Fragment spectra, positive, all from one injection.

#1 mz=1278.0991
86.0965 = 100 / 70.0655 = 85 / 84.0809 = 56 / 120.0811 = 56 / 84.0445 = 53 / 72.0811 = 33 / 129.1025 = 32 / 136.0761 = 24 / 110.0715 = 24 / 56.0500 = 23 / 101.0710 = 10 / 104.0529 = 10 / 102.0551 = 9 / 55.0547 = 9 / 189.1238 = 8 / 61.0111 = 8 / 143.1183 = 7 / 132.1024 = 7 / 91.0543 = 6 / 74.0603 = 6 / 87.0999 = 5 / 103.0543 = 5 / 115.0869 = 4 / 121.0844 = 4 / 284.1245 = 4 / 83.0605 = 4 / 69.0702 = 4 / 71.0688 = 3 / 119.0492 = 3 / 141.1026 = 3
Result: By mass alone: 143.1183 C7H15N2O+, 136.0761 C8H10NO+, 132.1024 C6H14NO2+, 129.1025 C6H13N2O+, 120.0811 C8H10N+, 110.0715 C5H8N3+, 102.0551 C4H8NO2+, 101.0710 C4H9N2O+, 91.0543 C7H7+, 86.0965 C5H12N+, 84.0809 C5H10N+, 84.0445 C4H6NO+, 74.0603 C3H8NO+, 72.0811 C4H10N+, 70.0655 C4H8N+, 56.0500 C3H6N+, 55.0547 C4H7+. Possible markers: 136.0761 (tyrosine immonium), 120.0811 (phenylalanine immonium), 110.0715 (histidine immonium). Elutes at 3.7 min.

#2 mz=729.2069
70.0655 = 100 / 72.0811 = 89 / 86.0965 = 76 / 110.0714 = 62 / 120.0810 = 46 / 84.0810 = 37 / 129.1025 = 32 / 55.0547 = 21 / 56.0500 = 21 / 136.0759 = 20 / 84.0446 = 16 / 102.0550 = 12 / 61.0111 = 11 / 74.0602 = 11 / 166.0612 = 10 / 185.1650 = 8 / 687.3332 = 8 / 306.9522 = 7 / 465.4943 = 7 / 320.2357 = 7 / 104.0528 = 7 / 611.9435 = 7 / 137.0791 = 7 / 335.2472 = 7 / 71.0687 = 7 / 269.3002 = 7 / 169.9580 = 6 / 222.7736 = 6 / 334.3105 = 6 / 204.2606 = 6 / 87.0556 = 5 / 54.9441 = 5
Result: By mass alone: 136.0759 C8H10NO+, 129.1025 C6H13N2O+, 120.0810 C8H10N+, 110.0714 C5H8N3+, 102.0550 C4H8NO2+, 87.0556 C3H7N2O+, 86.0965 C5H12N+, 84.0810 C5H10N+, 84.0446 C4H6NO+, 74.0602 C3H8NO+, 72.0811 C4H10N+, 70.0655 C4H8N+, 56.0500 C3H6N+, 55.0547 C4H7+. Possible markers: 136.0759 (tyrosine immonium), 120.0810 (phenylalanine immonium), 110.0714 (histidine immonium). Elutes at 3.9 min.

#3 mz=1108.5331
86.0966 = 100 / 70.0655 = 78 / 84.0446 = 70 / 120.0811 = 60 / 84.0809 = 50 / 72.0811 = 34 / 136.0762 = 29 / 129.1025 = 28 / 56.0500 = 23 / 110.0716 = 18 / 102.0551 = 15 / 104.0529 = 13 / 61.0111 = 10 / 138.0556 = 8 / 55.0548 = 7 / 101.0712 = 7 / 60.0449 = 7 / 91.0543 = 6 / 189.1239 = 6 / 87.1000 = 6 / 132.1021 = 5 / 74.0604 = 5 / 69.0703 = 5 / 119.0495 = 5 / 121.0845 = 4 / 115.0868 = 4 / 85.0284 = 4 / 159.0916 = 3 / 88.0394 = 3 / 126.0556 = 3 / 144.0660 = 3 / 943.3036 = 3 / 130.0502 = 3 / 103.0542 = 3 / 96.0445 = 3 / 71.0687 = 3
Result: By mass alone: 138.0556 C7H8NO2+, 136.0762 C8H10NO+, 132.1021 C6H14NO2+, 129.1025 C6H13N2O+, 120.0811 C8H10N+, 110.0716 C5H8N3+, 102.0551 C4H8NO2+, 101.0712 C4H9N2O+, 91.0543 C7H7+, 86.0966 C5H12N+, 84.0809 C5H10N+, 84.0446 C4H6NO+, 74.0604 C3H8NO+, 72.0811 C4H10N+, 70.0655 C4H8N+, 60.0449 C2H6NO+, 56.0500 C3H6N+, 55.0548 C4H7+. Possible markers: 136.0762 (tyrosine immonium), 120.0811 (phenylalanine immonium), 110.0716 (histidine immonium). Elutes at 4.0 min.

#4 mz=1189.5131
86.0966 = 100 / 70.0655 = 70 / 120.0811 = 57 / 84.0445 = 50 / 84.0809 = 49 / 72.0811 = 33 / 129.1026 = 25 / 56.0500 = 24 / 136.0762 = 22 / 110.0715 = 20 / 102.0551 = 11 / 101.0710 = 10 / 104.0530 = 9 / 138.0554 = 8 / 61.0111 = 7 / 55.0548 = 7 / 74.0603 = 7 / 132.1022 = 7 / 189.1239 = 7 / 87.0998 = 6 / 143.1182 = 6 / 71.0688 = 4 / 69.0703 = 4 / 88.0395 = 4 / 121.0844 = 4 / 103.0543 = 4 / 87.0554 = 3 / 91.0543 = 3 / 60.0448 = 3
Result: By mass alone: 143.1182 C7H15N2O+, 138.0554 C7H8NO2+, 136.0762 C8H10NO+, 132.1022 C6H14NO2+, 129.1026 C6H13N2O+, 120.0811 C8H10N+, 110.0715 C5H8N3+, 102.0551 C4H8NO2+, 101.0710 C4H9N2O+, 86.0966 C5H12N+, 84.0809 C5H10N+, 84.0445 C4H6NO+, 74.0603 C3H8NO+, 72.0811 C4H10N+, 70.0655 C4H8N+, 56.0500 C3H6N+, 55.0548 C4H7+. Possible markers: 136.0762 (tyrosine immonium), 120.0811 (phenylalanine immonium), 110.0715 (histidine immonium). Elutes at 4.1 min.

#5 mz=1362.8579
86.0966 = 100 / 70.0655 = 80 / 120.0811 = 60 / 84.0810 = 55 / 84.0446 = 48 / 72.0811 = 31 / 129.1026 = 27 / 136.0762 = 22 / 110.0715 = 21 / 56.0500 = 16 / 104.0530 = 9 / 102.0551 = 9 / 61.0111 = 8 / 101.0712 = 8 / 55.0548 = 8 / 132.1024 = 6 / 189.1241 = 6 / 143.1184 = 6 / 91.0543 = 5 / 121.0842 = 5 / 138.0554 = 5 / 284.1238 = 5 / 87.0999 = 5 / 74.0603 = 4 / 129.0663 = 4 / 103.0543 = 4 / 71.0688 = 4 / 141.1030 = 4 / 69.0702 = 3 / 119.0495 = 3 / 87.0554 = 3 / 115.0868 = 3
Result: By mass alone: 143.1184 C7H15N2O+, 138.0554 C7H8NO2+, 136.0762 C8H10NO+, 132.1024 C6H14NO2+, 129.1026 C6H13N2O+, 120.0811 C8H10N+, 110.0715 C5H8N3+, 102.0551 C4H8NO2+, 101.0712 C4H9N2O+, 91.0543 C7H7+, 86.0966 C5H12N+, 84.0810 C5H10N+, 84.0446 C4H6NO+, 72.0811 C4H10N+, 70.0655 C4H8N+, 56.0500 C3H6N+, 55.0548 C4H7+. Possible markers: 136.0762 (tyrosine immonium), 120.0811 (phenylalanine immonium), 110.0715 (histidine immonium). Elutes at 4.1 min.

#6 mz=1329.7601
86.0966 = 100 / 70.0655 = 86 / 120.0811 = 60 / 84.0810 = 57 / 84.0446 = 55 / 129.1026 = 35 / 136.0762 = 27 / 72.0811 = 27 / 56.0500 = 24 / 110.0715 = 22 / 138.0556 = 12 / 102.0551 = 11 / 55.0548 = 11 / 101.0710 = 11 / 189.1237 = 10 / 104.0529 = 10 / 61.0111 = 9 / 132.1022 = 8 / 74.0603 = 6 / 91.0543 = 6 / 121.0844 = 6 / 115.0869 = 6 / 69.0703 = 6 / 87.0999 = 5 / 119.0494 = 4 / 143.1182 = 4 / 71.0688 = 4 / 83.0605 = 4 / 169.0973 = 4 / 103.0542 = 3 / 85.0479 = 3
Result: By mass alone: 138.0556 C7H8NO2+, 136.0762 C8H10NO+, 132.1022 C6H14NO2+, 129.1026 C6H13N2O+, 120.0811 C8H10N+, 115.0869 C5H11N2O+, 110.0715 C5H8N3+, 102.0551 C4H8NO2+, 101.0710 C4H9N2O+, 91.0543 C7H7+, 86.0966 C5H12N+, 84.0810 C5H10N+, 84.0446 C4H6NO+, 74.0603 C3H8NO+, 72.0811 C4H10N+, 70.0655 C4H8N+, 69.0703 C5H9+, 56.0500 C3H6N+, 55.0548 C4H7+. Possible markers: 136.0762 (tyrosine immonium), 120.0811 (phenylalanine immonium), 110.0715 (histidine immonium). Elutes at 4.1 min.

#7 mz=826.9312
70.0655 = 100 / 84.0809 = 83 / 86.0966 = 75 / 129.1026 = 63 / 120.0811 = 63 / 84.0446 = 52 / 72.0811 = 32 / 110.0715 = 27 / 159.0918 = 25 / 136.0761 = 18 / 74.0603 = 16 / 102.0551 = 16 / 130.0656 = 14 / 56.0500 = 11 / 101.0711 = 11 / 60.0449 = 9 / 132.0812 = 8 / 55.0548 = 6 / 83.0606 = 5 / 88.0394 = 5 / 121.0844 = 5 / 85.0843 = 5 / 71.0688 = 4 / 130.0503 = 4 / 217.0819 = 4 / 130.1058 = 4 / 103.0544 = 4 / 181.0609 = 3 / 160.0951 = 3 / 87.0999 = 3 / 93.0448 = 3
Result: By mass alone: 159.0918 C10H11N2+, 136.0761 C8H10NO+, 132.0812 C9H10N+, 130.0656 C9H8N+, 129.1026 C6H13N2O+, 120.0811 C8H10N+, 110.0715 C5H8N3+, 102.0551 C4H8NO2+, 101.0711 C4H9N2O+, 88.0394 C3H6NO2+, 86.0966 C5H12N+, 84.0809 C5H10N+, 84.0446 C4H6NO+, 83.0606 C4H7N2+, 74.0603 C3H8NO+, 72.0811 C4H10N+, 70.0655 C4H8N+, 60.0449 C2H6NO+, 56.0500 C3H6N+, 55.0548 C4H7+. Possible markers: 159.0918 (tryptophan immonium), 136.0761 (tyrosine immonium), 120.0811 (phenylalanine immonium). Elutes at 4.3 min.

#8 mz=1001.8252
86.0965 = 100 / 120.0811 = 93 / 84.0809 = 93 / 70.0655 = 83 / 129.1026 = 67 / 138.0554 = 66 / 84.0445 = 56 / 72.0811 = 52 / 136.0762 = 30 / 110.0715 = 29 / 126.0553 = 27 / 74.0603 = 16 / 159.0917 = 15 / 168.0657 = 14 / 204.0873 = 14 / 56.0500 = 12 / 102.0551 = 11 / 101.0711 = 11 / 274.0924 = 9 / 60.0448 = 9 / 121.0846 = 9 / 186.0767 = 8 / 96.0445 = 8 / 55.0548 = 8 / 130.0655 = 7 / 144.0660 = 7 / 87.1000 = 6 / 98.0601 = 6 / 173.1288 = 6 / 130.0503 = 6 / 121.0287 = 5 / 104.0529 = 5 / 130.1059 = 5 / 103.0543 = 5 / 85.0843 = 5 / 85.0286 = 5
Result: By mass alone: 173.1288 C8H17N2O2+, 168.0657 C8H10NO3+, 159.0917 C10H11N2+, 144.0660 C6H10NO3+, 138.0554 C7H8NO2+, 136.0762 C8H10NO+, 130.0655 C9H8N+, 130.0503 C5H8NO3+, 129.1026 C6H13N2O+, 126.0553 C6H8NO2+, 120.0811 C8H10N+, 110.0715 C5H8N3+, 103.0543 C8H7+, 102.0551 C4H8NO2+, 101.0711 C4H9N2O+, 98.0601 C5H8NO+, 96.0445 C5H6NO+, 86.0965 C5H12N+, 84.0809 C5H10N+, 84.0445 C4H6NO+, 74.0603 C3H8NO+, 72.0811 C4H10N+, 70.0655 C4H8N+, 60.0448 C2H6NO+, 56.0500 C3H6N+, 55.0548 C4H7+. Possible markers: 159.0917 (tryptophan immonium), 136.0762 (tyrosine immonium), 120.0811 (phenylalanine immonium). Elutes at 4.3 min.

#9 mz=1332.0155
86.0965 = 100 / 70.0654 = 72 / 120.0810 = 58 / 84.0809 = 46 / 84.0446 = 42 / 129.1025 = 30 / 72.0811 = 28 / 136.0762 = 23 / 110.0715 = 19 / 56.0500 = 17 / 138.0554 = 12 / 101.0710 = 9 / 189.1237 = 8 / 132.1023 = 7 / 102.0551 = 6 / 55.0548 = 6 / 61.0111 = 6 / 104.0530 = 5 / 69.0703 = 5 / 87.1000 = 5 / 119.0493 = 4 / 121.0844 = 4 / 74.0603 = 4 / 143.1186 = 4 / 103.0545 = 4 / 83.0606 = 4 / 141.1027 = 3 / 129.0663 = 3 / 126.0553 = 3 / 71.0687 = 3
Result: By mass alone: 138.0554 C7H8NO2+, 136.0762 C8H10NO+, 132.1023 C6H14NO2+, 129.1025 C6H13N2O+, 120.0810 C8H10N+, 110.0715 C5H8N3+, 102.0551 C4H8NO2+, 101.0710 C4H9N2O+, 86.0965 C5H12N+, 84.0809 C5H10N+, 84.0446 C4H6NO+, 72.0811 C4H10N+, 70.0654 C4H8N+, 69.0703 C5H9+, 56.0500 C3H6N+, 55.0548 C4H7+. Possible markers: 136.0762 (tyrosine immonium), 120.0810 (phenylalanine immonium), 110.0715 (histidine immonium). Elutes at 4.4 min.

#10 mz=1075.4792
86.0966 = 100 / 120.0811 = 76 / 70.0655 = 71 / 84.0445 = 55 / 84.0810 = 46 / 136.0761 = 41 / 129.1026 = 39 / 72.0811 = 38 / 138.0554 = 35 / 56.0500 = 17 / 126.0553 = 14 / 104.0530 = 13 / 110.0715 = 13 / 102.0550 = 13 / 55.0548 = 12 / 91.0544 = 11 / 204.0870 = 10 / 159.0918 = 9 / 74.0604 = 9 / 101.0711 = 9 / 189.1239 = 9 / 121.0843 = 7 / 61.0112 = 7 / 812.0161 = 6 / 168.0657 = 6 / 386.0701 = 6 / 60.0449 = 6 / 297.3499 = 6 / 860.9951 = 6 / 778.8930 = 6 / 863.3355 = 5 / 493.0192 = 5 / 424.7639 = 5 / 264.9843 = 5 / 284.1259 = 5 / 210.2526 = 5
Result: By mass alone: 168.0657 C8H10NO3+, 159.0918 C10H11N2+, 138.0554 C7H8NO2+, 136.0761 C8H10NO+, 129.1026 C6H13N2O+, 126.0553 C6H8NO2+, 120.0811 C8H10N+, 110.0715 C5H8N3+, 102.0550 C4H8NO2+, 101.0711 C4H9N2O+, 91.0544 C7H7+, 86.0966 C5H12N+, 84.0810 C5H10N+, 84.0445 C4H6NO+, 74.0604 C3H8NO+, 72.0811 C4H10N+, 70.0655 C4H8N+, 60.0449 C2H6NO+, 56.0500 C3H6N+, 55.0548 C4H7+. Possible markers: 136.0761 (tyrosine immonium), 120.0811 (phenylalanine immonium), 86.0966 (leucine or isoleucine immonium). Elutes at 4.7 min.

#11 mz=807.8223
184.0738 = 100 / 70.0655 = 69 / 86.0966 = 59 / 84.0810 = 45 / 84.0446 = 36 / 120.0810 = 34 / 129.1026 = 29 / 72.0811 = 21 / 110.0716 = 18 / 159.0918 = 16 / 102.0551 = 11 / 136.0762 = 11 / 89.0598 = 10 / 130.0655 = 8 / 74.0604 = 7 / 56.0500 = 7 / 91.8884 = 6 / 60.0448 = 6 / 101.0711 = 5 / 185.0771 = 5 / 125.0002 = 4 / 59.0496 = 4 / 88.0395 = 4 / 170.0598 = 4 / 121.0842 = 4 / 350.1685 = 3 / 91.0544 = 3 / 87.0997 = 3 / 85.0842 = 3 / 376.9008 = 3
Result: By mass alone: 159.0918 C10H11N2+, 136.0762 C8H10NO+, 130.0655 C9H8N+, 129.1026 C6H13N2O+, 120.0810 C8H10N+, 110.0716 C5H8N3+, 102.0551 C4H8NO2+, 101.0711 C4H9N2O+, 89.0598 C4H9O2+, 86.0966 C5H12N+, 84.0810 C5H10N+, 84.0446 C4H6NO+, 74.0604 C3H8NO+, 72.0811 C4H10N+, 70.0655 C4H8N+, 60.0448 C2H6NO+, 56.0500 C3H6N+. Possible markers: 159.0918 (tryptophan immonium), 120.0810 (phenylalanine immonium), 110.0716 (histidine immonium). Elutes at 4.7 min.

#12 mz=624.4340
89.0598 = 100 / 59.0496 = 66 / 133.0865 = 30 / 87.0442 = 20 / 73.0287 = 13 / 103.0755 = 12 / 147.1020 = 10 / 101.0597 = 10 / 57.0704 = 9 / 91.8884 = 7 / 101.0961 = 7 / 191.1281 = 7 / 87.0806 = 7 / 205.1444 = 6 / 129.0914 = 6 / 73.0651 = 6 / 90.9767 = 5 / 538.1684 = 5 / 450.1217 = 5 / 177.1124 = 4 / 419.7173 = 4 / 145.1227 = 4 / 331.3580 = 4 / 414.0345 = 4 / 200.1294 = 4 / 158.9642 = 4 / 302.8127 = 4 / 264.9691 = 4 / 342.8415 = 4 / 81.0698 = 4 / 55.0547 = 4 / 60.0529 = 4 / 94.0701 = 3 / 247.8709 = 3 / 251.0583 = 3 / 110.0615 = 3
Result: By mass alone: 147.1020 C7H15O3+, 133.0865 C6H13O3+, 129.0914 C7H13O2+, 103.0755 C5H11O2+, 101.0961 C6H13O+, 101.0597 C5H9O2+, 89.0598 C4H9O2+, 87.0806 C5H11O+, 87.0442 C4H7O2+, 73.0651 C4H9O+, 73.0287 C3H5O2+, 59.0496 C3H7O+, 57.0704 C4H9+. Possible markers: 133.0865 (polyethylene glycol unit), 89.0598 (polyethylene glycol unit). Candidate ion formulas, none certain: C31H62NO11+ 0.17. Elutes at 6.3 min.

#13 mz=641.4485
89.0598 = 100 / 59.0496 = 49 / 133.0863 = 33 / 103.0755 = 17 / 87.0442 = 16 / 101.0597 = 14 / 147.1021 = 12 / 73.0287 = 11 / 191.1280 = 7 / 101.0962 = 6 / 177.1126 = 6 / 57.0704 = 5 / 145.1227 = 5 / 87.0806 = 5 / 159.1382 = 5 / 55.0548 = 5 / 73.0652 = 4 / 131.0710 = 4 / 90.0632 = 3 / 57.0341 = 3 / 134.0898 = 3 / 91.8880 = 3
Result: Tentative composition C32H65O12+. (p = 0.81). Elutes at 6.3 min.
Peak assignments: 55.0548 C4H7+ | 57.0704 C4H9+ | 59.0496 C3H7O+ | 73.0287 C3H5O2+ | 73.0652 C4H9O+ | 87.0442 C4H7O2+ | 87.0806 C5H11O+ | 89.0598 C4H9O2+ | 101.0597 C5H9O2+ | 101.0962 C6H13O+ | 103.0755 C5H11O2+ | 133.0863 C6H13O3+ | 145.1227 C8H17O2+ | 147.1021 C7H15O3+ | 159.1382 C9H19O2+ | 177.1126 C8H17O4+ | 191.1280 C9H19O4+

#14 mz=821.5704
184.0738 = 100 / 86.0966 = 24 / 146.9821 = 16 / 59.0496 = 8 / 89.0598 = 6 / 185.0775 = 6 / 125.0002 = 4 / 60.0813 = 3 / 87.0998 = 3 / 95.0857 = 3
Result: By mass alone: 89.0598 C4H9O2+, 86.0966 C5H12N+, 59.0496 C3H7O+. Elutes at 6.4 min.

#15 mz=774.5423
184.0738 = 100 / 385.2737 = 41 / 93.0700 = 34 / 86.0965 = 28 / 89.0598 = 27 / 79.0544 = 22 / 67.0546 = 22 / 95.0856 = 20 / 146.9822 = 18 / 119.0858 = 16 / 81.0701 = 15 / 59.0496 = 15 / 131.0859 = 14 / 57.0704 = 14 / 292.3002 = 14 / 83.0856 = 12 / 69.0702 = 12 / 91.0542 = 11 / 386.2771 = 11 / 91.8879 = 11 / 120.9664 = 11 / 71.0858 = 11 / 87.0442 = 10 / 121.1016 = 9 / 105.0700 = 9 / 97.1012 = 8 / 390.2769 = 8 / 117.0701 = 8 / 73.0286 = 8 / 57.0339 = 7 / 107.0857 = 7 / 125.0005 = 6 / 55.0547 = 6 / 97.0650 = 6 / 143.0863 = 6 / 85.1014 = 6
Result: Tentative composition C45H77NO7P+. Likely class: Glycerophospholipids. (p = 0.76). Elutes at 6.4 min.
Peak assignments: 55.0547 C4H7+ | 57.0339 C3H5O+ | 57.0704 C4H9+ | 59.0496 C3H7O+ | 67.0546 C5H7+ | 69.0702 C5H9+ | 71.0858 C5H11+ | 73.0286 C3H5O2+ | 79.0544 C6H7+ | 81.0701 C6H9+ | 83.0856 C6H11+ | 85.1014 C6H13+ | 86.0965 C5H12N+ | 87.0442 C4H7O2+ | 91.0542 C7H7+ | 93.0700 C7H9+ | 95.0856 C7H11+ | 97.0650 C6H9O+ | 97.1012 C7H13+ | 105.0700 C8H9+ | 107.0857 C8H11+ | 117.0701 C9H9+ | 119.0858 C9H11+ | 121.1016 C9H13+ | 125.0005 C2H6O4P+ | 131.0859 C10H11+ | 143.0863 C11H11+ | 184.0738 C5H15NO4P+ | 292.3002 C20H38N+ | 385.2737 C25H37O3+ | 390.2769 C20H41NO4P+

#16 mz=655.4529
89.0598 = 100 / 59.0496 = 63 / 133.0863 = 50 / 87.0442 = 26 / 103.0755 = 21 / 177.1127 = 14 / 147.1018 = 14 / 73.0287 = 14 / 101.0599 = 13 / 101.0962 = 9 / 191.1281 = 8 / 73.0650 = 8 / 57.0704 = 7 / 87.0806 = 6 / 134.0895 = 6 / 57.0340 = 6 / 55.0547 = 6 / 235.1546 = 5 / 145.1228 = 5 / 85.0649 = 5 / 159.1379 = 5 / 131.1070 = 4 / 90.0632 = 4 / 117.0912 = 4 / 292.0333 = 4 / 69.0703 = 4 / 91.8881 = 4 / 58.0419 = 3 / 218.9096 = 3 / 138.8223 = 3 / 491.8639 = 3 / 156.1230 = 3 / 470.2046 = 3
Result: By mass alone: 147.1018 C7H15O3+, 145.1228 C8H17O2+, 133.0863 C6H13O3+, 103.0755 C5H11O2+, 101.0962 C6H13O+, 101.0599 C5H9O2+, 89.0598 C4H9O2+, 87.0806 C5H11O+, 87.0442 C4H7O2+, 85.0649 C5H9O+, 73.0650 C4H9O+, 73.0287 C3H5O2+, 59.0496 C3H7O+, 57.0704 C4H9+, 57.0340 C3H5O+, 55.0547 C4H7+. Possible markers: 133.0863 (polyethylene glycol unit), 89.0598 (polyethylene glycol unit). Elutes at 6.5 min.

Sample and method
Organism: Homo sapiens
Instrument: Q Exactive
Study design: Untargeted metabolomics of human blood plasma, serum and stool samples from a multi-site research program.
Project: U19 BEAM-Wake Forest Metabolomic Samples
Keywords: Serum, Plasma, Fecal
